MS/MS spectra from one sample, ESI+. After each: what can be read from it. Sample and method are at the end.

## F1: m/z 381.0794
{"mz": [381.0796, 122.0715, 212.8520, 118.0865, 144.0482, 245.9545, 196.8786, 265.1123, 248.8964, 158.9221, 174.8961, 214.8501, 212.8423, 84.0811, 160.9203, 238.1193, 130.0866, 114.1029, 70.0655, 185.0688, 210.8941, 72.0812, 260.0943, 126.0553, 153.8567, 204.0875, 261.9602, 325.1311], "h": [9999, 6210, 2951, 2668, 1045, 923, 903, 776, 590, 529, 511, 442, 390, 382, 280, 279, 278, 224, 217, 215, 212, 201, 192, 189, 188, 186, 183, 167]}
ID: Small ions: 122.0715 C6H8N3+, 118.0865 C5H12NO2+, 84.0811 C5H10N+. No confident formula. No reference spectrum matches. Eluted at 0.3 min.

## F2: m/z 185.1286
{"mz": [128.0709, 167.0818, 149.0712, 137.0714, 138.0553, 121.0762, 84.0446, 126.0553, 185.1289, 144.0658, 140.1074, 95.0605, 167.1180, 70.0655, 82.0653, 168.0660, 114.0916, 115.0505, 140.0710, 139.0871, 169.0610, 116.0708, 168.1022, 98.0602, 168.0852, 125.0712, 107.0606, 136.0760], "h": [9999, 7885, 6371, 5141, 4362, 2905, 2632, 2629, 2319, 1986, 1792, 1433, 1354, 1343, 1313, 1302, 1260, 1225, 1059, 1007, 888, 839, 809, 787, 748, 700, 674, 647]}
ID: Ion C9H17N2O2+, likely [M+H]+ of C9H16N2O2; structure open. (p = 0.78). Eluted at 0.4 min.
Peak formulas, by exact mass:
  70.0655 C4H8N+
  82.0653 C5H8N+
  84.0446 C4H6NO+
  95.0605 C5H7N2+ (loss of C4H10O2)
  98.0602 C5H8NO+ (loss of C4H9NO)
  107.0606 C6H7N2+ (loss of C3H10O2)
  114.0916 C6H12NO+ (loss of C3H5NO)
  115.0505 C4H7N2O2+ (loss of C5H10)
  116.0708 C5H10NO2+ (loss of C4H7N)
  121.0762 C7H9N2+ (loss of C2H8O2)
  125.0712 C6H9N2O+ (loss of C3H8O)
  126.0553 C6H8NO2+ (loss of C3H9N)
  128.0709 C6H10NO2+ (loss of C3H7N)
  136.0760 C8H10NO+ (loss of CH7NO)
  137.0714 C7H9N2O+ (loss of C2H8O)
  139.0871 C7H11N2O+ (loss of C2H6O)
  140.0710 C7H10NO2+ (loss of C2H7N)
  140.1074 C8H14NO+ (loss of CH3NO)
  167.1180 C9H15N2O+ (loss of H2O)
  168.1022 C9H14NO2+ (loss of NH3)
  185.1289 precursor

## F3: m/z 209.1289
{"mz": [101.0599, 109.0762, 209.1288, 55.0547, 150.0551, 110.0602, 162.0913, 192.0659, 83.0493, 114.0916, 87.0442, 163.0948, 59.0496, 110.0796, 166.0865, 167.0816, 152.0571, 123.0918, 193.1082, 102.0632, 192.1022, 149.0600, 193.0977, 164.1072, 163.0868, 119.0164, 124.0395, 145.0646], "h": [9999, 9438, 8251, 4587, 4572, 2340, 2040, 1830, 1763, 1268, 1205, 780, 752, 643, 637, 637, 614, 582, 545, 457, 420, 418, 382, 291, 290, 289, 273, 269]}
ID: Best ion formula, uncertain: C11H17N2O2+. (p = 0.84). Eluted at 0.4 min.
Peak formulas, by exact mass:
  55.0547 C4H7+
  59.0496 C3H7O+
  83.0493 C5H7O+
  87.0442 C4H7O2+
  101.0599 C5H9O2+
  109.0762 C6H9N2+
  110.0602 C6H8NO+ (loss of C5H9NO)
  114.0916 C6H12NO+ (loss of C5H5NO)
  123.0918 C7H11N2+ (loss of C4H6O2)
  149.0600 C9H9O2+ (loss of C2H8N2)
  150.0551 C8H8NO2+ (loss of C3H9N)
  162.0913 C10H12NO+ (loss of CH5NO)
  166.0865 C9H12NO2+ (loss of C2H5N)
  167.0816 C8H11N2O2+ (loss of C3H6)
  192.1022 C11H14NO2+ (loss of NH3)
  209.1288 precursor

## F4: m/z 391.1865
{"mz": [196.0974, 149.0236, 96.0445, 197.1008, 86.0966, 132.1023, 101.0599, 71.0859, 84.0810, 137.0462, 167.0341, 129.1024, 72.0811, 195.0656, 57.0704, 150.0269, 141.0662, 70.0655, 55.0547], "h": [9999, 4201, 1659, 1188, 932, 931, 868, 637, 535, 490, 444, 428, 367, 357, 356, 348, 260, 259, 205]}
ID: Best ion formula, uncertain: C20H27N2O6+. (p = 0.51). Eluted at 0.4 min.
Peak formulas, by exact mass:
  71.0859 C5H11+
  84.0810 C5H10N+
  86.0966 C5H12N+
  96.0445 C5H6NO+
  101.0599 C5H9O2+
  129.1024 C6H13N2O+
  132.1023 C6H14NO2+
  149.0236 C8H5O3+
  167.0341 C8H7O4+
  196.0974 C10H14NO3+

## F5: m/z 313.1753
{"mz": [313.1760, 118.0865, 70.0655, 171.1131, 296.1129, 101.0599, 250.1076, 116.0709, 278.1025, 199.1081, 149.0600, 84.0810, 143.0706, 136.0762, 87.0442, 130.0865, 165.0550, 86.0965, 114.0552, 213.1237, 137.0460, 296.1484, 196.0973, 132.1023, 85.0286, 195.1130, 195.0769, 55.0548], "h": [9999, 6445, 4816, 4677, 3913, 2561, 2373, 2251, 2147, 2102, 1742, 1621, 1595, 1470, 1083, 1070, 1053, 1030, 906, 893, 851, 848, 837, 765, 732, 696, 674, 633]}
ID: Mass differences fit NH3 to 296.1484. Candidate ion formulas, none certain: C15H25N2O5+, score 0.57. Top candidate: [M+H]+ of C15H24N2O5. If C15H25N2O5+: assigned ions: 250.1076 C13H16NO4+, 213.1237 C10H17N2O3+, 199.1081 C9H15N2O3+, 196.0973 C10H14NO3+, 195.1130 C10H15N2O2+, 195.0769 C9H11N2O3+, 171.1131 C8H15N2O2+, 165.0550 C9H9O3+, 149.0600 C9H9O2+, 143.0706 C7H11O3+, 136.0762 C8H10NO+, 132.1023 C6H14NO2+, 130.0865 C6H12NO2+, 118.0865 C5H12NO2+, 116.0709 C5H10NO2+, 114.0552 C5H8NO2+, 101.0599 C5H9O2+, 87.0442 C4H7O2+, 86.0965 C5H12N+, 85.0286 C4H5O2+, 84.0810 C5H10N+, 70.0655 C4H8N+, 55.0548 C4H7+. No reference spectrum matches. Eluted at 0.4 min.

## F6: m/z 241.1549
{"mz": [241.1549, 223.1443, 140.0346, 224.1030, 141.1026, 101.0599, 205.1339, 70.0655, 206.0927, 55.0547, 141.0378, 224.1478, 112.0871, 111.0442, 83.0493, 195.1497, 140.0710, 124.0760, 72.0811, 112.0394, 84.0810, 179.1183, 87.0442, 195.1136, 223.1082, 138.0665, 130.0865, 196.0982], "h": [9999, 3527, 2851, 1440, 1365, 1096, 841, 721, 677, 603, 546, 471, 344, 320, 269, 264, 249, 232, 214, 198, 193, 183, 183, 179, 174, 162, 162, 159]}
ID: Best ion formula, uncertain: C12H21N2O3+. (p = 0.81). Eluted at 0.4 min.
Peak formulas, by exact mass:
  55.0547 C4H7+
  70.0655 C4H8N+
  72.0811 C4H10N+
  83.0493 C5H7O+
  84.0810 C5H10N+
  87.0442 C4H7O2+
  101.0599 C5H9O2+
  111.0442 C6H7O2+
  112.0394 C5H6NO2+
  124.0760 C7H10NO+
  130.0865 C6H12NO2+
  140.0346 C6H6NO3+
  140.0710 C7H10NO2+
  141.1026 C7H13N2O+
  179.1183 C10H15N2O+ (loss of C2H6O2)
  195.1136 C10H15N2O2+ (loss of C2H6O)
  195.1497 C11H19N2O+ (loss of CH2O2)
  196.0982 C10H14NO3+ (loss of C2H7N)
  205.1339 C12H17N2O+ (loss of 2 H2O)
  223.1443 C12H19N2O2+ (loss of H2O)
  241.1549 precursor

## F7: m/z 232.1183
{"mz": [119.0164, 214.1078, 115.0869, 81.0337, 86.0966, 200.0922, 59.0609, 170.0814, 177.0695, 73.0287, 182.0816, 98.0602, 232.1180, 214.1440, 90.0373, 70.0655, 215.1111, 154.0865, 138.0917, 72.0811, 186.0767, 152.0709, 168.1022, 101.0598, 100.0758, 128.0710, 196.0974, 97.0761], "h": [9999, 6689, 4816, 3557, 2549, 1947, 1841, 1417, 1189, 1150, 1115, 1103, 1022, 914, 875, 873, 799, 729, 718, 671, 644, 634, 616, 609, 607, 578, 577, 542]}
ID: Ion C10H18NO5+, likely [M+H]+ of C10H17NO5; structure open. (p = 0.94). Eluted at 0.5 min.
Peak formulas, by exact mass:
  70.0655 C4H8N+
  72.0811 C4H10N+
  73.0287 C3H5O2+
  81.0337 C5H5O+
  86.0966 C5H12N+
  98.0602 C5H8NO+
  100.0758 C5H10NO+
  101.0598 C5H9O2+
  128.0710 C6H10NO2+
  138.0917 C8H12NO+ (loss of C2H6O4)
  152.0709 C8H10NO2+ (loss of C2H8O3)
  154.0865 C8H12NO2+ (loss of C2H6O3)
  168.1022 C9H14NO2+ (loss of CH2O2 + H2O)
  170.0814 C8H12NO3+ (loss of C2H6O2)
  182.0816 C9H12NO3+ (loss of CH6O2)
  186.0767 C8H12NO4+ (loss of C2H6O)
  196.0974 C10H14NO3+ (loss of 2 H2O)
  200.0922 C9H14NO4+ (loss of CH4O)
  214.1078 C10H16NO4+ (loss of H2O)
  232.1180 precursor

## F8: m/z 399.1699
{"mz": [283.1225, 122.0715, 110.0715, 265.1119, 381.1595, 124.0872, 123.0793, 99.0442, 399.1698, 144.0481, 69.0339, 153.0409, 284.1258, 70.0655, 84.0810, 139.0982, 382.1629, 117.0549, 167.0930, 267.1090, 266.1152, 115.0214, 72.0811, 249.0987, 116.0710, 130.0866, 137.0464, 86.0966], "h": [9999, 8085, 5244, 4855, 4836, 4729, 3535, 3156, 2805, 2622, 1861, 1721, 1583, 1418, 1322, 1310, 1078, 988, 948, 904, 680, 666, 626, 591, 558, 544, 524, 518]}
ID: Mass differences fit H2O to 381.1595. Candidate ion formulas, none certain: C17H27N4O5S+, score 0.57. Top candidate: [M+H]+ of C17H26N4O5S. If C17H27N4O5S+: main product ions: 381.1595 C17H25N4O4S+, 283.1225 C12H19N4O2S+, 267.1090 C11H15N4O4+, 249.0987 C11H13N4O3+, 167.0930 C7H11N4O+, 153.0409 C5H5N4O2+, 144.0481 C6H10NOS+, 139.0982 C6H11N4+, 137.0464 C5H5N4O+, 130.0866 C6H12NO2+, 124.0872 C6H10N3+, 122.0715 C6H8N3+, 117.0549 C5H9O3+, 116.0710 C5H10NO2+, 115.0214 C5H7OS+, 110.0715 C5H8N3+, 99.0442 C5H7O2+, 86.0966 C5H12N+, 84.0810 C5H10N+, 72.0811 C4H10N+, 70.0655 C4H8N+, 69.0339 C4H5O+. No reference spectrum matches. Eluted at 0.5 min.

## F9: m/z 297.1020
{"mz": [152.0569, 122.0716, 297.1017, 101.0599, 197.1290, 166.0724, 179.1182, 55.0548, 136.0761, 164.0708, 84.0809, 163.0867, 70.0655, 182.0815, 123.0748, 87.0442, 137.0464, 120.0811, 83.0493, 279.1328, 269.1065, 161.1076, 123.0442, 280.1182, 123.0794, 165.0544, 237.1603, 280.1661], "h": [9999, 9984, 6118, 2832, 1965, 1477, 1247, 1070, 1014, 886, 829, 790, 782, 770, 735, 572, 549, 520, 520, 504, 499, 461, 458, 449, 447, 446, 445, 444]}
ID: Small ions: 137.0464 C5H5N4O+, 136.0761 C8H10NO+, 122.0716 C6H8N3+, 120.0811 C8H10N+, 101.0599 C5H9O2+, 87.0442 C4H7O2+, 84.0809 C5H10N+, 83.0493 C5H7O+, 70.0655 C4H8N+, 55.0548 C4H7+. No confident formula. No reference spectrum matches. Eluted at 0.5 min.

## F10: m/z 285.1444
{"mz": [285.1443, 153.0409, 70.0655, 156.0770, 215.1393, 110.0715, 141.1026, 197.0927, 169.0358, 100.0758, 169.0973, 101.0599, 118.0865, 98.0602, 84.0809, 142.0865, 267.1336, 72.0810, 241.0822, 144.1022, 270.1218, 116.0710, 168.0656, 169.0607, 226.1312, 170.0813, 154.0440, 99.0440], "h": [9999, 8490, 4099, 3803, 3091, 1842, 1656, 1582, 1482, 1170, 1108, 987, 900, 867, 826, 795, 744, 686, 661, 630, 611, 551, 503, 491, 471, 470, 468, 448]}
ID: Best ion formula, uncertain: C13H21N2O5+. This scan alone may not settle the call. Eluted at 0.5 min.

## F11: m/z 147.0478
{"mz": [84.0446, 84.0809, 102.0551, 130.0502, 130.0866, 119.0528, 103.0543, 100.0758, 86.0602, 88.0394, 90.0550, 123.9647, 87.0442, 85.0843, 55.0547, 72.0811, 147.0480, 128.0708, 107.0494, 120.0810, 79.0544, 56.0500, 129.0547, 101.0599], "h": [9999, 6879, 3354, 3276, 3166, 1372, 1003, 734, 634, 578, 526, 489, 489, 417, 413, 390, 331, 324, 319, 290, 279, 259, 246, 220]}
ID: Mass differences fit CO to 119.0528. Small ions: 86.0602 C4H8NO+, 84.0446 C4H6NO+. No confident formula. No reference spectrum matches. Eluted at 0.5 min.

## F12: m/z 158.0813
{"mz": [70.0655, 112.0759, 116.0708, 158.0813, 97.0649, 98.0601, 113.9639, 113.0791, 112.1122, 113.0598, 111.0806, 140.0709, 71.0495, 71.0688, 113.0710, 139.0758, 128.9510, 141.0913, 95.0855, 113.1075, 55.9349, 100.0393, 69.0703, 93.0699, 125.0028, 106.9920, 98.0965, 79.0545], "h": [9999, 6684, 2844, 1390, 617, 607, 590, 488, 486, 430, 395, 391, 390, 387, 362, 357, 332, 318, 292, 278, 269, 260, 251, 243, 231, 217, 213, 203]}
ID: Tentatively N-acetylproline, CC(=O)N1CCCC1C(=O)O (C7H11NO3, [M+H]+). (p = 0.69). Eluted at 0.5 min.
Chance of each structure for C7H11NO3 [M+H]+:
  N-acetylproline, CC(=O)N1CCCC1C(=O)O (0.69)
  something else (0.31)
Peak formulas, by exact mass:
  70.0655 C4H8N+ (loss of C3H4O3)
  97.0649 C6H9O+ (loss of CH3NO2)
  98.0601 C5H8NO+ (loss of C2H4O2)
  112.0759 C6H10NO+ (loss of CH2O2)
  113.0598 C6H9O2+ (loss of CH3NO)
  116.0708 C5H10NO2+ (loss of C2H2O)
  158.0813 precursor

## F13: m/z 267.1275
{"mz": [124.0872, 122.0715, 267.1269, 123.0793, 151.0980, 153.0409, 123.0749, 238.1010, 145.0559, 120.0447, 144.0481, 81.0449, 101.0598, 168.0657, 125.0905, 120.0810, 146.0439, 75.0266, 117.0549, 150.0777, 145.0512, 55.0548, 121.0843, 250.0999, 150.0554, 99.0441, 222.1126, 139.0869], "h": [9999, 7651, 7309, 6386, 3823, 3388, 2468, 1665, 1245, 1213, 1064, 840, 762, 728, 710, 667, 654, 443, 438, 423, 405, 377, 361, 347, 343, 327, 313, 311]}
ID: Best ion formula, uncertain: C12H19N4OS+. (p = 0.67). Eluted at 0.5 min.
Peak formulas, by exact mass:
  75.0266 C3H7S+
  81.0449 C4H5N2+
  120.0447 C7H6NO+
  120.0810 C8H10N+
  122.0715 C6H8N3+
  123.0793 C6H9N3+•
  124.0872 C6H10N3+
  144.0481 C6H10NOS+
  151.0980 C7H11N4+
  238.1010 C11H16N3OS+ (loss of CH3N)
  267.1269 precursor

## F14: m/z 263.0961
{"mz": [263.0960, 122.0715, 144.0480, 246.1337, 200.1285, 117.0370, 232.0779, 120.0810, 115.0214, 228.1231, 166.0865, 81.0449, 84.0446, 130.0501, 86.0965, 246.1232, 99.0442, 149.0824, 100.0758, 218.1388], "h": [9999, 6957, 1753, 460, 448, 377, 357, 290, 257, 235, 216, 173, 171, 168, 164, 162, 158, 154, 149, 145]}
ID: [M+H]+ of C12H14N4OS, probably Thiochrome, CC1=C(CCO)SC2=Nc3nc(C)ncc3CN21. Class: Diazines. This scan alone may not settle the call. (p = 0.78). Eluted at 0.5 min.
Chance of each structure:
  Thiochrome, CC1=C(CCO)SC2=Nc3nc(C)ncc3CN21 as [M+H]+ (0.78)
  CC1=NC(=N)C(=C[n+]2csc(CCO)c2C)C=N1 as [M]+ (0.08)
  something else (0.14)
Peak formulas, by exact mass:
  117.0370 C5H9OS+
  120.0810 C8H10N+
  122.0715 C6H8N3+
  144.0480 C6H10NOS+
  263.0960 precursor

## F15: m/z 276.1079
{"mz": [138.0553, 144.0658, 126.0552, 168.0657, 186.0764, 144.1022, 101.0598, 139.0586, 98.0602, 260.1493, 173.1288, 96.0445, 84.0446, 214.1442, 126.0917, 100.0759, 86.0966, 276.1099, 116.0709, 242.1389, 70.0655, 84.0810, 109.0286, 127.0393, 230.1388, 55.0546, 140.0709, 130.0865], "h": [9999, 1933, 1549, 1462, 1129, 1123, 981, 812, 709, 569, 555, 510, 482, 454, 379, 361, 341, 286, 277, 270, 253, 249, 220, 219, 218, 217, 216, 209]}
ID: [M+H-H2O]+ of C11H19NO8, probably N-Acetylmuramic Acid, CC(=O)NC1C(O)OC(CO)C(O)C1OC(C)C(=O)O. Class: Organooxygen compounds. (p = 0.74). Eluted at 0.5 min.
Chance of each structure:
  N-Acetylmuramic Acid, CC(=O)NC1C(O)OC(CO)C(O)C1OC(C)C(=O)O as [M+H-H2O]+ (0.74)
  CC(O)=NC1C2OCC(O2)C(O)C1OC(C)C(=O)O as [M+H]+ (0.13)
  something else (0.13)
Peak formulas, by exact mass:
  84.0446 C4H6NO+
  96.0445 C5H6NO+
  98.0602 C5H8NO+
  101.0598 C5H9O2+
  126.0552 C6H8NO2+
  138.0553 C7H8NO2+
  144.0658 C6H10NO3+
  144.1022 C7H14NO2+
  168.0657 C8H10NO3+
  186.0764 C8H12NO4+ (loss of C3H6O3)
  276.1099 precursor

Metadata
Organism or sample type: Homo sapiens
Mass spectrometer: Q Exactive
Study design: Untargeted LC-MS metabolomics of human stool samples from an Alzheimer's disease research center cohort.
Material: stool
Study: U19 Stanford ADRC Samples
Keywords: metabolomics, stool samples
